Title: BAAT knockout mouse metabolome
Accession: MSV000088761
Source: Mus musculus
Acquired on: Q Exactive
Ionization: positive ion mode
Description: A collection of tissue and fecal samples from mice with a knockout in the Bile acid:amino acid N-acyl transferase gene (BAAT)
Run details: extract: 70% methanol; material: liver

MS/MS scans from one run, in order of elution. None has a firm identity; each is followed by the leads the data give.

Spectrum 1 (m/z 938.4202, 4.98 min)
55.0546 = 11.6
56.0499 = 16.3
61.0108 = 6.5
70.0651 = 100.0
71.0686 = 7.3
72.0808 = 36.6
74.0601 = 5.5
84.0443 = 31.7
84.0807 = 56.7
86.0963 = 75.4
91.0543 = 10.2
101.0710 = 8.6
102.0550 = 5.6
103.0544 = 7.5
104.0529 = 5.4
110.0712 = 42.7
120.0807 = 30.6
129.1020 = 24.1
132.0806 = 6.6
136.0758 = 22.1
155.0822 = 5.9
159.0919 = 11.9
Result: Ion formula probably C42H68NO22+. Another ion of the same compound would help confirm this.
Peak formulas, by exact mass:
- 55.0546 = C4H7+
- 56.0499 = C3H6N+
- 70.0651 = C4H8N+
- 72.0808 = C4H10N+
- 74.0601 = C3H8NO+
- 84.0443 = C4H6NO+
- 84.0807 = C5H10N+
- 86.0963 = C5H12N+
- 91.0543 = C7H7+
- 102.0550 = C4H8NO2+
- 103.0544 = C8H7+
- 132.0806 = C9H10N+

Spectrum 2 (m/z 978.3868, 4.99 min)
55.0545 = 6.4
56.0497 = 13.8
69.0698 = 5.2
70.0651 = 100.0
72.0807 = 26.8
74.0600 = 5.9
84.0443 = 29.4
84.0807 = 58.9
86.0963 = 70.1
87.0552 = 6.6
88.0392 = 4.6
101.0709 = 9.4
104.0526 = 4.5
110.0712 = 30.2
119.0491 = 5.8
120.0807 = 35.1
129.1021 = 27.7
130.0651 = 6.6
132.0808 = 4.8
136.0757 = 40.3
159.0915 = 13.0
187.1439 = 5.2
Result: Fragments with one fitting formula: 159.0915 C10H11N2+, 130.0651 C9H8N+, 110.0712 C5H8N3+, 101.0709 C4H9N2O+, 87.0552 C3H7N2O+, 86.0963 C5H12N+, 84.0807 C5H10N+, 84.0443 C4H6NO+, 74.0600 C3H8NO+, 72.0807 C4H10N+, 70.0651 C4H8N+, 69.0698 C5H9+, 56.0497 C3H6N+, 55.0545 C4H7+. Possible markers: 110.0712 (histidine immonium), 86.0963 (leucine or isoleucine immonium), 84.0807 (lysine or pipecolate immonium). No confident formula. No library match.

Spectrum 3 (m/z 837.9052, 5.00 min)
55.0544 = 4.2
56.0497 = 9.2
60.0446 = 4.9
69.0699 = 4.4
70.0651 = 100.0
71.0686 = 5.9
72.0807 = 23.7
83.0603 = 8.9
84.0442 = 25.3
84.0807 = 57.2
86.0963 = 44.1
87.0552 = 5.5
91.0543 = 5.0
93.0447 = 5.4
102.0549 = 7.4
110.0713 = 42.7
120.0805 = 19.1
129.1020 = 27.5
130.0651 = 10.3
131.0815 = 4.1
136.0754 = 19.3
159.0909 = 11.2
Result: Fragments with one fitting formula: 159.0909 C10H11N2+, 130.0651 C9H8N+, 110.0713 C5H8N3+, 102.0549 C4H8NO2+, 93.0447 C5H5N2+, 87.0552 C3H7N2O+, 86.0963 C5H12N+, 84.0807 C5H10N+, 84.0442 C4H6NO+, 83.0603 C4H7N2+, 72.0807 C4H10N+, 70.0651 C4H8N+, 56.0497 C3H6N+. Possible markers: 110.0713 (histidine immonium), 86.0963 (leucine or isoleucine immonium), 84.0807 (lysine or pipecolate immonium). No confident formula. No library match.

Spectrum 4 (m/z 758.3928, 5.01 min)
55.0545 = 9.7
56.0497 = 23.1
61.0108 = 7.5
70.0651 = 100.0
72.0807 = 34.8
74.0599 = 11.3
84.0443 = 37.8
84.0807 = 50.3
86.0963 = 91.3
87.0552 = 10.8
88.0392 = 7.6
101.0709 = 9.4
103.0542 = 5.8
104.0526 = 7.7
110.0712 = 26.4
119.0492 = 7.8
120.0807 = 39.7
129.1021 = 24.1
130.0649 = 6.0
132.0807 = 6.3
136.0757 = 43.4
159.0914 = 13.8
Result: Fragments with one fitting formula: 159.0914 C10H11N2+, 132.0807 C9H10N+, 130.0649 C9H8N+, 110.0712 C5H8N3+, 103.0542 C8H7+, 101.0709 C4H9N2O+, 88.0392 C3H6NO2+, 87.0552 C3H7N2O+, 86.0963 C5H12N+, 84.0807 C5H10N+, 84.0443 C4H6NO+, 74.0599 C3H8NO+, 72.0807 C4H10N+, 70.0651 C4H8N+, 56.0497 C3H6N+, 55.0545 C4H7+. Possible markers: 110.0712 (histidine immonium), 84.0807 (lysine or pipecolate immonium), 84.0443 (glutamate or glutamine fragment). No confident formula. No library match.

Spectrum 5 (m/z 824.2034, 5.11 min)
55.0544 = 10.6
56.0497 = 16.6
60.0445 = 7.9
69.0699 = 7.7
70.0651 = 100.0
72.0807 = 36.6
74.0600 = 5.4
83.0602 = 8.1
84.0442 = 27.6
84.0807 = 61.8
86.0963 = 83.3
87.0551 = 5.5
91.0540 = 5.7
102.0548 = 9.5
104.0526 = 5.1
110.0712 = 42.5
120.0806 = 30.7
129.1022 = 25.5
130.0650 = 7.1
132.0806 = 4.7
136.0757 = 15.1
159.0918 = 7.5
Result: Fragments with one fitting formula: 159.0918 C10H11N2+, 130.0650 C9H8N+, 110.0712 C5H8N3+, 102.0548 C4H8NO2+, 91.0540 C7H7+, 87.0551 C3H7N2O+, 86.0963 C5H12N+, 84.0807 C5H10N+, 84.0442 C4H6NO+, 83.0602 C4H7N2+, 74.0600 C3H8NO+, 72.0807 C4H10N+, 70.0651 C4H8N+, 69.0699 C5H9+, 60.0445 C2H6NO+, 56.0497 C3H6N+, 55.0544 C4H7+. Possible markers: 110.0712 (histidine immonium), 86.0963 (leucine or isoleucine immonium), 84.0807 (lysine or pipecolate immonium). No confident formula. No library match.

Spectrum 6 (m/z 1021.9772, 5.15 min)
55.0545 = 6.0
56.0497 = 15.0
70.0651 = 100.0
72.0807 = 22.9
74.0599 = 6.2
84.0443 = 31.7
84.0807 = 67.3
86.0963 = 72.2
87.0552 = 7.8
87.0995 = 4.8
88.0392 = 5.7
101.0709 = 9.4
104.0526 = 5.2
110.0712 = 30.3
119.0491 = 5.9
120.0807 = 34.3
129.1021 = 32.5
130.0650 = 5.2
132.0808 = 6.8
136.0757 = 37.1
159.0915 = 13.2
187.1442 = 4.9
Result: Fragments with one fitting formula: 159.0915 C10H11N2+, 132.0808 C9H10N+, 130.0650 C9H8N+, 110.0712 C5H8N3+, 101.0709 C4H9N2O+, 88.0392 C3H6NO2+, 87.0552 C3H7N2O+, 86.0963 C5H12N+, 84.0807 C5H10N+, 84.0443 C4H6NO+, 74.0599 C3H8NO+, 72.0807 C4H10N+, 70.0651 C4H8N+, 56.0497 C3H6N+, 55.0545 C4H7+. Possible markers: 110.0712 (histidine immonium), 86.0963 (leucine or isoleucine immonium), 84.0807 (lysine or pipecolate immonium). No confident formula. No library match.

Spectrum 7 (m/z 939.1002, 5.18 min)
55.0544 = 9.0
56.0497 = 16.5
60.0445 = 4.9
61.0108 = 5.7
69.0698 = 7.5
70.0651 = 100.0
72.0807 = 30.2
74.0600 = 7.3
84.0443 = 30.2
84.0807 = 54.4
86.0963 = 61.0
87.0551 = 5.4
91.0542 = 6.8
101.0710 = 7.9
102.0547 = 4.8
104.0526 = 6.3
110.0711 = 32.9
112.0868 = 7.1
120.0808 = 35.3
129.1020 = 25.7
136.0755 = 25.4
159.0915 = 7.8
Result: Fragments with one fitting formula: 159.0915 C10H11N2+, 112.0868 C5H10N3+, 110.0711 C5H8N3+, 101.0710 C4H9N2O+, 91.0542 C7H7+, 87.0551 C3H7N2O+, 86.0963 C5H12N+, 84.0807 C5H10N+, 84.0443 C4H6NO+, 74.0600 C3H8NO+, 72.0807 C4H10N+, 70.0651 C4H8N+, 69.0698 C5H9+, 56.0497 C3H6N+, 55.0544 C4H7+. Possible markers: 110.0711 (histidine immonium), 86.0963 (leucine or isoleucine immonium), 84.0807 (lysine or pipecolate immonium). No confident formula. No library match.

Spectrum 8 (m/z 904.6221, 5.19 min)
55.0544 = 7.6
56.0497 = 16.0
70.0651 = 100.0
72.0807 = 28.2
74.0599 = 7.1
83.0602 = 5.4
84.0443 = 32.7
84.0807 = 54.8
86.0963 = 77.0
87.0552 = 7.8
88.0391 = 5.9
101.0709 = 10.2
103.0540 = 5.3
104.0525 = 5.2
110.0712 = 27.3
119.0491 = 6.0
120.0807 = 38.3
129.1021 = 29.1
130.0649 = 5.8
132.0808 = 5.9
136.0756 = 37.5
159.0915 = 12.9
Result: Fragments with one fitting formula: 159.0915 C10H11N2+, 132.0808 C9H10N+, 130.0649 C9H8N+, 110.0712 C5H8N3+, 103.0540 C8H7+, 101.0709 C4H9N2O+, 88.0391 C3H6NO2+, 87.0552 C3H7N2O+, 86.0963 C5H12N+, 84.0807 C5H10N+, 84.0443 C4H6NO+, 83.0602 C4H7N2+, 74.0599 C3H8NO+, 72.0807 C4H10N+, 70.0651 C4H8N+, 56.0497 C3H6N+, 55.0544 C4H7+. Possible markers: 110.0712 (histidine immonium), 86.0963 (leucine or isoleucine immonium), 84.0807 (lysine or pipecolate immonium). No confident formula. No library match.

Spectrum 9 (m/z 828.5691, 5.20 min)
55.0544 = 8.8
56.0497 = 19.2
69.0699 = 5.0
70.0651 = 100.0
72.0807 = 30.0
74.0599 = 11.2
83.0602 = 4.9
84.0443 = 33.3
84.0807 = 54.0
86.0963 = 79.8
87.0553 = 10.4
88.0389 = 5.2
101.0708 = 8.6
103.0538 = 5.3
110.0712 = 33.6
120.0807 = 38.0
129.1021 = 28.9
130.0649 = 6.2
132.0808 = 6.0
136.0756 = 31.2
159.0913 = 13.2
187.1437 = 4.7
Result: Fragments with one fitting formula: 159.0913 C10H11N2+, 132.0808 C9H10N+, 130.0649 C9H8N+, 110.0712 C5H8N3+, 103.0538 C8H7+, 101.0708 C4H9N2O+, 88.0389 C3H6NO2+, 87.0553 C3H7N2O+, 86.0963 C5H12N+, 84.0807 C5H10N+, 84.0443 C4H6NO+, 74.0599 C3H8NO+, 72.0807 C4H10N+, 70.0651 C4H8N+, 69.0699 C5H9+, 56.0497 C3H6N+, 55.0544 C4H7+. Possible markers: 110.0712 (histidine immonium), 86.0963 (leucine or isoleucine immonium), 84.0807 (lysine or pipecolate immonium). No confident formula. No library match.

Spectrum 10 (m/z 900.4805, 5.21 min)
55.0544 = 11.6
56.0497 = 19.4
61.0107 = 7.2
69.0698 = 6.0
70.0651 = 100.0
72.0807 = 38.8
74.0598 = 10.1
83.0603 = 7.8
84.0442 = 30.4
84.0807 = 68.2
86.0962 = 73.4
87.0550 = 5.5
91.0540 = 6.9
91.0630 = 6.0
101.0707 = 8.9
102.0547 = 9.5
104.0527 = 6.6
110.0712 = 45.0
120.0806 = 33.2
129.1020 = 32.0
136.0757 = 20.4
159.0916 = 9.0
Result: Fragments with one fitting formula: 159.0916 C10H11N2+, 110.0712 C5H8N3+, 102.0547 C4H8NO2+, 101.0707 C4H9N2O+, 91.0540 C7H7+, 87.0550 C3H7N2O+, 86.0962 C5H12N+, 84.0807 C5H10N+, 84.0442 C4H6NO+, 83.0603 C4H7N2+, 74.0598 C3H8NO+, 72.0807 C4H10N+, 70.0651 C4H8N+, 69.0698 C5H9+, 56.0497 C3H6N+, 55.0544 C4H7+. Possible markers: 110.0712 (histidine immonium), 86.0962 (leucine or isoleucine immonium), 84.0807 (lysine or pipecolate immonium). No confident formula. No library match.

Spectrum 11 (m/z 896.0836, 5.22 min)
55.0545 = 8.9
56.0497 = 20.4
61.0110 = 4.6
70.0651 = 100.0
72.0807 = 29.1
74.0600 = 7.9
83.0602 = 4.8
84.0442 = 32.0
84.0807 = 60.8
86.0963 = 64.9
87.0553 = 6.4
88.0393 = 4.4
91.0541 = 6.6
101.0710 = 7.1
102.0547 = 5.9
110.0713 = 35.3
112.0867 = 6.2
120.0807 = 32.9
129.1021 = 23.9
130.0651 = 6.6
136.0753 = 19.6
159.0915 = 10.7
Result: Fragments with one fitting formula: 159.0915 C10H11N2+, 130.0651 C9H8N+, 112.0867 C5H10N3+, 110.0713 C5H8N3+, 102.0547 C4H8NO2+, 101.0710 C4H9N2O+, 91.0541 C7H7+, 87.0553 C3H7N2O+, 86.0963 C5H12N+, 84.0807 C5H10N+, 84.0442 C4H6NO+, 74.0600 C3H8NO+, 72.0807 C4H10N+, 70.0651 C4H8N+, 56.0497 C3H6N+, 55.0545 C4H7+. Possible markers: 110.0713 (histidine immonium), 86.0963 (leucine or isoleucine immonium), 84.0807 (lysine or pipecolate immonium). No confident formula. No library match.

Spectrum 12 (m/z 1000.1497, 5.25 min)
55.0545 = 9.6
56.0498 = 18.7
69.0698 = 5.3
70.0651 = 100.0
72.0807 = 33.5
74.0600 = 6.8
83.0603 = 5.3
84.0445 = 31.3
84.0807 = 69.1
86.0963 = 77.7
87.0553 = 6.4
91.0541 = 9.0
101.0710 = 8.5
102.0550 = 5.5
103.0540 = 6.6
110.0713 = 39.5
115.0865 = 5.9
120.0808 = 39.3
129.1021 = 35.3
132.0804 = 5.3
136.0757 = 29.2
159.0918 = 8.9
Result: Fragments with one fitting formula: 159.0918 C10H11N2+, 132.0804 C9H10N+, 115.0865 C5H11N2O+, 110.0713 C5H8N3+, 103.0540 C8H7+, 102.0550 C4H8NO2+, 101.0710 C4H9N2O+, 91.0541 C7H7+, 87.0553 C3H7N2O+, 86.0963 C5H12N+, 84.0807 C5H10N+, 84.0445 C4H6NO+, 83.0603 C4H7N2+, 74.0600 C3H8NO+, 72.0807 C4H10N+, 70.0651 C4H8N+, 69.0698 C5H9+, 56.0498 C3H6N+, 55.0545 C4H7+. Possible markers: 110.0713 (histidine immonium), 86.0963 (leucine or isoleucine immonium), 84.0807 (lysine or pipecolate immonium). No confident formula. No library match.

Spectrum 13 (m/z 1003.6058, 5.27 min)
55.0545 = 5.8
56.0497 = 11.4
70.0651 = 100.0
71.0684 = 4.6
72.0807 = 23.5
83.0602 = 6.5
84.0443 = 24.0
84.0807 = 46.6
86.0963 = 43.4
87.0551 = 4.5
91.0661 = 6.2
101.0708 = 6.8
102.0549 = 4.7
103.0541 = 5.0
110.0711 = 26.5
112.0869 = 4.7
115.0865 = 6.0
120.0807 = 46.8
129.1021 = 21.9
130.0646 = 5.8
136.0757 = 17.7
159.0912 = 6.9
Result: Fragments with one fitting formula: 159.0912 C10H11N2+, 130.0646 C9H8N+, 115.0865 C5H11N2O+, 110.0711 C5H8N3+, 101.0708 C4H9N2O+, 86.0963 C5H12N+, 84.0807 C5H10N+, 84.0443 C4H6NO+, 83.0602 C4H7N2+, 72.0807 C4H10N+, 70.0651 C4H8N+, 56.0497 C3H6N+, 55.0545 C4H7+. Possible markers: 110.0711 (histidine immonium), 86.0963 (leucine or isoleucine immonium), 84.0807 (lysine or pipecolate immonium). No confident formula. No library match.

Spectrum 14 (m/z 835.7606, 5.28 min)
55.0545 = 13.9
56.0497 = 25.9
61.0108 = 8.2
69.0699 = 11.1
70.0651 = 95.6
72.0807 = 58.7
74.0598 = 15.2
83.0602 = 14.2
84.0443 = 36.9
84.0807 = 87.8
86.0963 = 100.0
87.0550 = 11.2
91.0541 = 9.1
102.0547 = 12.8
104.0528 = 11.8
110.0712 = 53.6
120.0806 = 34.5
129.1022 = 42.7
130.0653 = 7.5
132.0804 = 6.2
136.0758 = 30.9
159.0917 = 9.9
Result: Fragments with one fitting formula: 159.0917 C10H11N2+, 132.0804 C9H10N+, 130.0653 C9H8N+, 110.0712 C5H8N3+, 102.0547 C4H8NO2+, 91.0541 C7H7+, 87.0550 C3H7N2O+, 86.0963 C5H12N+, 84.0807 C5H10N+, 84.0443 C4H6NO+, 83.0602 C4H7N2+, 74.0598 C3H8NO+, 72.0807 C4H10N+, 70.0651 C4H8N+, 69.0699 C5H9+, 56.0497 C3H6N+, 55.0545 C4H7+. Possible markers: 110.0712 (histidine immonium), 86.0963 (leucine or isoleucine immonium), 84.0807 (lysine or pipecolate immonium). No confident formula. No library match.

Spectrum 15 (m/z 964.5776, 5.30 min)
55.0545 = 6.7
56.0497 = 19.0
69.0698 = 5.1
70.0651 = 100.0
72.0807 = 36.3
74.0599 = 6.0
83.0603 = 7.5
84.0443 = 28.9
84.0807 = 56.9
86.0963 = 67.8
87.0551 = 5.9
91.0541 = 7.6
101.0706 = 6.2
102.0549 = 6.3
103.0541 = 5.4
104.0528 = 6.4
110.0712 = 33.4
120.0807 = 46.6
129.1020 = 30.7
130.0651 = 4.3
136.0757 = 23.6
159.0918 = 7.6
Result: Fragments with one fitting formula: 159.0918 C10H11N2+, 110.0712 C5H8N3+, 103.0541 C8H7+, 102.0549 C4H8NO2+, 101.0706 C4H9N2O+, 91.0541 C7H7+, 87.0551 C3H7N2O+, 86.0963 C5H12N+, 84.0807 C5H10N+, 84.0443 C4H6NO+, 83.0603 C4H7N2+, 74.0599 C3H8NO+, 72.0807 C4H10N+, 70.0651 C4H8N+, 69.0698 C5H9+, 56.0497 C3H6N+, 55.0545 C4H7+. Possible markers: 110.0712 (histidine immonium), 86.0963 (leucine or isoleucine immonium), 84.0807 (lysine or pipecolate immonium). No confident formula. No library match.
